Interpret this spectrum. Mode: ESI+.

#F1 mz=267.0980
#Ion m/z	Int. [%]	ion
120.0445	100.0	C7H6NO+
123.0441	45.2	C7H7O2+
165.0549	22.9	C9H9O3+
206.1177	17.4
84.0810	17.2	C5H10N+
86.0966	12.8
146.0635	10.2
224.1281	8.2
70.0655	8.1	C4H8N+
72.0811	7.7	C4H10N+
140.0706	7.5	C7H10NO2+
250.0709	7.4	C12H12NO5+ (loss of NH3)
121.0478	7.1
208.0608	6.1	C10H10NO4+ (loss of C2H5NO)
129.1022	6.0
122.0713	5.9
220.0609	5.8	C11H10NO4+ (loss of CH5NO)
250.1565	5.6
87.0442	5.3	C4H7O2+
107.0492	5.3	C7H7O+
104.0343	5.2	C3H6NO3+
207.1115	5.1
267.1015	4.8
250.1060	4.7
182.0816	4.7	C9H12NO3+ (loss of C3H3NO2)
182.1173	4.6
120.0808	4.3	C8H10N+
154.0978	4.2
Interpretation: [M+H]+ of C12H14N2O5; a weak lead is Aminobenzoyl-glutamate, Nc1ccc(C(=O)NC(CCC(=O)O)C(=O)O)cc1 or something close to it. Confidence 0.58. Retention time: 0.6 min.
Ranked candidates for C12H14N2O5 [M+H]+: Aminobenzoyl-glutamate, Nc1ccc(C(=O)NC(CCC(=O)O)C(=O)O)cc1, p=0.43; not listed, p=0.57

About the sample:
Organism: Mus musculus
MS platform: Q Exactive
Preparation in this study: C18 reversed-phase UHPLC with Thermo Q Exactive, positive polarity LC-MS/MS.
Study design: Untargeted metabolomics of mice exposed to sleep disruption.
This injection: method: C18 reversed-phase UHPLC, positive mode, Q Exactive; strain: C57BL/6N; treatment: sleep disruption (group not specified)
Study: ONR MouseStudy
